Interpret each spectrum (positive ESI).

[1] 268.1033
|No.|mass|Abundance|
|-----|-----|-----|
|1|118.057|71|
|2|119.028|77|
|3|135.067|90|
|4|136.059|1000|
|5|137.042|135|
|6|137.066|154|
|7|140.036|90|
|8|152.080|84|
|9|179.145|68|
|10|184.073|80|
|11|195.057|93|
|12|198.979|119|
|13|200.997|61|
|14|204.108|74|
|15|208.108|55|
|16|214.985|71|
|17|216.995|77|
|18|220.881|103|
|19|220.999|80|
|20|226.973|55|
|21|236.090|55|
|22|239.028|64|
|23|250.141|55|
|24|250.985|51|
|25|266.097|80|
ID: Best ion formula, uncertain: C10H14N5O4+. Retention time: 0.7 min.
Structure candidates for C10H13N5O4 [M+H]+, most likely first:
Adenosine, Nc1ncnc2c1ncn2C1OC(CO)C(O)C1O (26%)
not listed (74%)
Peaks:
152.080 C7H10N3O+

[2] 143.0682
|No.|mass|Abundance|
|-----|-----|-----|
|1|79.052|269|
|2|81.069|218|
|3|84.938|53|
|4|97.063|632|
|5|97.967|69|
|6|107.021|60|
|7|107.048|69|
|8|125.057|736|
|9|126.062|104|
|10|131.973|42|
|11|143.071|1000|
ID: Losses from the precursor: H2O to 125.057, CH2O2 to 97.063, CH2O2 + H2O to 79.052. Retention time: 0.5 min.

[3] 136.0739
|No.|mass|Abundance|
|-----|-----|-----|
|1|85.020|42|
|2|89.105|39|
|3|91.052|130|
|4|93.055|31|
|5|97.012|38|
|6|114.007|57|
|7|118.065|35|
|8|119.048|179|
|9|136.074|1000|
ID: Ion formula C8H10NO+; adduct and structure open. A better scan would help confirm this. Retention time: 0.5 min.

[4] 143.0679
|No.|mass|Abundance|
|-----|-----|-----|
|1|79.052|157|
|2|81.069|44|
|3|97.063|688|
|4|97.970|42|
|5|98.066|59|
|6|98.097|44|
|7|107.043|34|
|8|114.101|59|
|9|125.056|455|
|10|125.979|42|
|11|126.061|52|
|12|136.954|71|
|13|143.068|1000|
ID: Losses from the precursor: H2O to 125.056, CH2O2 + H2O to 79.052. Retention time: 0.6 min.

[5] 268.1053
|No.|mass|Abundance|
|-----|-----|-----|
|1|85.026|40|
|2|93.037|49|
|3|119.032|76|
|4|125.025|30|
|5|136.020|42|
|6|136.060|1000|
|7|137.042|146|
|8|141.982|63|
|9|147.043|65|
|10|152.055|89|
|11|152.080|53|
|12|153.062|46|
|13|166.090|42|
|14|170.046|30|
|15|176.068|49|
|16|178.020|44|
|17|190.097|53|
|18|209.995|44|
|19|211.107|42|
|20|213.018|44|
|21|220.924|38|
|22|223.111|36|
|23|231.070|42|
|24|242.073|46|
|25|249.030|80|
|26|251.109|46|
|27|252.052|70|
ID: [M+H]+ of C10H13N5O4; a weak lead is Adenosine, Nc1ncnc2c1ncn2C1OC(CO)C(O)C1O or something close to it. Retention time: 0.9 min.
Structure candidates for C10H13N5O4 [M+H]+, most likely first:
Adenosine, Nc1ncnc2c1ncn2C1OC(CO)C(O)C1O (36%)
2-(hydroxymethyl)-5-(2-imino-1H-purin-9-yl)oxolane-3,4-diol, N=c1nc2c(c[nH]1)ncn2C1OC(CO)C(O)C1O (4%)
2-(6-aminopurin-9-yl)-5-(hydroxymethyl)oxolane-2,3-diol, Nc1ncnc2c1ncn2C1(O)OC(CO)CC1O (4%)
not listed (56%)
Peaks:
119.032 C4H7O4+
136.060 C5H6N5+
152.055 C5H6N5O+
152.080 C7H10N3O+

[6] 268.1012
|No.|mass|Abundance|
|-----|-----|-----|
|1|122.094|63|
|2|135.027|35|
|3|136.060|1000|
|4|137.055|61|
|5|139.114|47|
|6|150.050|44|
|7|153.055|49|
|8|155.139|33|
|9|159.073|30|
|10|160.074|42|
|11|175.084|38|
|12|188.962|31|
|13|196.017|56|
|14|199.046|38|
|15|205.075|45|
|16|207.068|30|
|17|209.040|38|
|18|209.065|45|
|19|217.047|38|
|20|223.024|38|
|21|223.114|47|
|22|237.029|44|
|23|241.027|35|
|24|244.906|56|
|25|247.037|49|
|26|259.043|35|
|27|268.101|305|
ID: Ion C10H14N5O4+, likely [M+H]+ of C10H13N5O4; structure open. A better scan would help confirm this. Retention time: 0.9 min.
Structure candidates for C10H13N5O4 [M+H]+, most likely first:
Adenosine, Nc1ncnc2c1ncn2C1OC(CO)C(O)C1O (24%)
2-(hydroxymethyl)-5-(2-imino-1H-purin-9-yl)oxolane-3,4-diol, N=c1nc2c(c[nH]1)ncn2C1OC(CO)C(O)C1O (3%)
not listed (73%)
Peaks:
137.055 C3H9N2O4+
150.050 C3H8N3O4+
209.065 C8H9N4O3+ (C2H5NO lost)
268.101 C10H14N5O4+ (precursor)

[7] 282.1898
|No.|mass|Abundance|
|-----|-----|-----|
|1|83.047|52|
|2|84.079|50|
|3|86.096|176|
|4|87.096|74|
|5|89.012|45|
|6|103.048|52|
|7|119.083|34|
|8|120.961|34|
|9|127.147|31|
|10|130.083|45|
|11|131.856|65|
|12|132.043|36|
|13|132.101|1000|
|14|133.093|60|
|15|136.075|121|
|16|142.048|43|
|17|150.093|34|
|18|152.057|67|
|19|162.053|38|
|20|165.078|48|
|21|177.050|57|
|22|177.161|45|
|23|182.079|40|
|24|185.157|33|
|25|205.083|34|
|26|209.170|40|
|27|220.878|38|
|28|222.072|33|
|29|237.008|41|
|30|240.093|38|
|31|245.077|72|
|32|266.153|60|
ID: Ion C12H28NO6+, likely [M+H]+ of C12H27NO6; structure open. A better scan would help confirm this. Retention time: 0.7 min.
Structure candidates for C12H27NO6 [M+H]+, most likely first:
OCCOCCOCCOCCN(CCO)CCO (13%)
OCCOCCNCCOCCOCCOCCO (5%)
not listed (82%)
Peaks:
84.079 C5H10N+
86.096 C5H12N+
132.101 C6H14NO2+
136.075 C8H10NO+
142.048 C6H8NO3+

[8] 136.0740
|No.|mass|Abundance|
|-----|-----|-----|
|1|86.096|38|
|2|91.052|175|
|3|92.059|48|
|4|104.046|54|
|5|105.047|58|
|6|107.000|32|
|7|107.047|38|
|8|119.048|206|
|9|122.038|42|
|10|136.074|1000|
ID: Ion formula C8H10NO+; adduct and structure open. A better scan would help confirm this. Retention time: 0.6 min.
Peaks:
91.052 C7H7+ (CH3NO lost)
119.048 C8H7O+ (NH3 lost)
136.074 C8H10NO+ (precursor)

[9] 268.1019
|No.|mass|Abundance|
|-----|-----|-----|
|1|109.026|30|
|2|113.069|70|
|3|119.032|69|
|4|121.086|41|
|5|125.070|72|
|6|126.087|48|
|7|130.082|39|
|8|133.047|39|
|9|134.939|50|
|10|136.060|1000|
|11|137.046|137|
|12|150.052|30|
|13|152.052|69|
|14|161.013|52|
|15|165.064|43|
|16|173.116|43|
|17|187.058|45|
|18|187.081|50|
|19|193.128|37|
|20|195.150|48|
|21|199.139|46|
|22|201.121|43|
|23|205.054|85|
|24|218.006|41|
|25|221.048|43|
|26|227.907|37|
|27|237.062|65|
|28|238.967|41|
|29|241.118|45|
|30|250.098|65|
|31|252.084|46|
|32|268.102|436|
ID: Ion C10H14N5O4+, likely [M+H]+ of C10H13N5O4; structure open. Likely class: Purine nucleosides. Retention time: 0.9 min.
Structure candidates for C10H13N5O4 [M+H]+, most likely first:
Adenosine, Nc1ncnc2c1ncn2C1OC(CO)C(O)C1O (26%)
2-(hydroxymethyl)-5-(2-imino-1H-purin-9-yl)oxolane-3,4-diol, N=c1nc2c(c[nH]1)ncn2C1OC(CO)C(O)C1O (3%)
not listed (71%)
Peaks:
113.069 C5H9N2O+
119.032 C4H7O4+
125.070 C6H9N2O+
137.046 C5H5N4O+
165.064 C8H9N2O2+
187.058 C9H7N4O+ (CH7NO3 lost)
187.081 C6H11N4O3+ (C4H3NO lost)
237.062 C9H9N4O4+ (CH5N lost)
268.102 C10H14N5O4+ (precursor)

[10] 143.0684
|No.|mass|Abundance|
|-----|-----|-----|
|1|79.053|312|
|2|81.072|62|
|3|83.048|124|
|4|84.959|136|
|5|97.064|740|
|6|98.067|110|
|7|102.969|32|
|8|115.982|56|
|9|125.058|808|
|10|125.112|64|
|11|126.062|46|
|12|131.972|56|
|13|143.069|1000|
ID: Ion C7H11O3+, likely [M+H]+ of C7H10O3; structure open. Retention time: 0.6 min.
Peaks:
79.053 C6H7+ (CH2O2 + H2O lost)
83.048 C5H7O+ (C2H4O2 lost)
97.064 C6H9O+ (CH2O2 lost)
125.058 C7H9O2+ (H2O lost)
143.069 C7H11O3+ (precursor)

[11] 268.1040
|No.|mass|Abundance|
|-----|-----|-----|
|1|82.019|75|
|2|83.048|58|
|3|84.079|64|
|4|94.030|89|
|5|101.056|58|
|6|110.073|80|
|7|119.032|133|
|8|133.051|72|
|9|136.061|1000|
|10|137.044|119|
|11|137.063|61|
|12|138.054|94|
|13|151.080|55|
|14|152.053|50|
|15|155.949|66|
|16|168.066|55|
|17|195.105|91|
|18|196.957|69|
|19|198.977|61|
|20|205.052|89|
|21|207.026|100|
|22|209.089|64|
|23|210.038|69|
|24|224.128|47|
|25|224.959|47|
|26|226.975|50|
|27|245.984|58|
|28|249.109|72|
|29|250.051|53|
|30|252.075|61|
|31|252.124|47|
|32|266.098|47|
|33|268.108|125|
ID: Ion C10H14N5O4+, likely [M+H]+ of C10H13N5O4; structure open. Likely class: Purine nucleosides. Retention time: 0.7 min.
Peaks:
83.048 C5H7O+
84.079 C5H10N+
119.032 C4H7O4+
136.061 C5H6N5+
137.044 C5H5N4O+
138.054 C7H8NO2+
168.066 C8H10NO3+

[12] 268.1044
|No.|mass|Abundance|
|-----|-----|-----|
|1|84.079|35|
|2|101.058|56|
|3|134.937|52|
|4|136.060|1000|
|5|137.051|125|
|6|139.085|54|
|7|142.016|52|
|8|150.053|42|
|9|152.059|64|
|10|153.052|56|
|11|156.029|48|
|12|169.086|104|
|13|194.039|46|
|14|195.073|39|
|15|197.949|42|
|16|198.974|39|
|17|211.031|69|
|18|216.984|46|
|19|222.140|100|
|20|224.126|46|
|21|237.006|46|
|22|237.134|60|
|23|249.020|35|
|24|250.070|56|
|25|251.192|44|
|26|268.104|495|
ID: [M+H]+ of C10H13N5O4; a weak lead is Adenosine, Nc1ncnc2c1ncn2C1OC(CO)C(O)C1O or something close to it. A better scan would help confirm this. Retention time: 0.8 min.
Structure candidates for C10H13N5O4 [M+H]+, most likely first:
Adenosine, Nc1ncnc2c1ncn2C1OC(CO)C(O)C1O (32%)
2-(hydroxymethyl)-5-(2-imino-1H-purin-9-yl)oxolane-3,4-diol, N=c1nc2c(c[nH]1)ncn2C1OC(CO)C(O)C1O (4%)
2-(6-aminopurin-9-yl)-5-(hydroxymethyl)oxolane-2,3-diol, Nc1ncnc2c1ncn2C1(O)OC(CO)CC1O (3%)
not listed (61%)
Peaks:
101.058 C5H9O2+
139.085 C7H11N2O+
268.104 C10H14N5O4+ (precursor)

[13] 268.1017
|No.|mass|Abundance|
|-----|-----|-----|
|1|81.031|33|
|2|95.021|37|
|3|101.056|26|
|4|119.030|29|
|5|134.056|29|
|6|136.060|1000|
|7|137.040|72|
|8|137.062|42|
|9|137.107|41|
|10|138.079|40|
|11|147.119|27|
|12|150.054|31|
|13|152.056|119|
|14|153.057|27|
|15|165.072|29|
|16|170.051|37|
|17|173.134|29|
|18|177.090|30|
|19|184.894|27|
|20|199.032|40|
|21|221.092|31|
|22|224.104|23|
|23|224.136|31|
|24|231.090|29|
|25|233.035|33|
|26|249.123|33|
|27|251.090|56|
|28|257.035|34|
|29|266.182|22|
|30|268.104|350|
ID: Best ion formula, uncertain: C10H14N5O4+. Retention time: 0.8 min.
Structure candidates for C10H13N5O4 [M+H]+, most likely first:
Adenosine, Nc1ncnc2c1ncn2C1OC(CO)C(O)C1O (11%)
not listed (89%)
Peaks:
136.060 C5H6N5+
137.107 C8H13N2+
152.056 C5H6N5O+
268.104 C10H14N5O4+ (precursor)

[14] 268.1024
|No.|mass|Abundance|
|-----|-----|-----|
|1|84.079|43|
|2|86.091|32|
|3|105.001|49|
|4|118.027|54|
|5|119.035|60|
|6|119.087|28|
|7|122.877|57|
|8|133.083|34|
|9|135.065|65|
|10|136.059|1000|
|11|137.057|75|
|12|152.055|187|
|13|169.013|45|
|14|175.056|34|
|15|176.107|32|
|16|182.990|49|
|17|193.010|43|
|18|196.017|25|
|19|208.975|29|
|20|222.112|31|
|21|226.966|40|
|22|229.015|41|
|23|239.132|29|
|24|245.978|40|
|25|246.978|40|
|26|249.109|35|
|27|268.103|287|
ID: Best ion formula, uncertain: C10H14N5O4+. Retention time: 0.7 min.
Structure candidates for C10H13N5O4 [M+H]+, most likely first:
Adenosine, Nc1ncnc2c1ncn2C1OC(CO)C(O)C1O (22%)
not listed (78%)
Peaks:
84.079 C5H10N+
118.027 C7H4NO+
119.035 C5H3N4+
152.055 C5H6N5O+
268.103 C10H14N5O4+ (precursor)

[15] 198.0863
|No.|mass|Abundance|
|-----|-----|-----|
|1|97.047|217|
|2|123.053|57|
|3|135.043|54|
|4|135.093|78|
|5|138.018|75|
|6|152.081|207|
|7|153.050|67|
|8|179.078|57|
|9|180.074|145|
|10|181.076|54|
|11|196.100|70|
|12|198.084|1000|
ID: Losses from the precursor: H2O to 180.074, C2H5NO2 to 123.053. Retention time: 0.9 min.

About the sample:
Organism or sample type: Homo sapiens
Acquired on: maXis
Study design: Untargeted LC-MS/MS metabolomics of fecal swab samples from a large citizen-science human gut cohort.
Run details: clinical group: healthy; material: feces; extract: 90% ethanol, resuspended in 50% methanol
Project: AmericanGut3K dataset
Tags: Fecal
MassIVE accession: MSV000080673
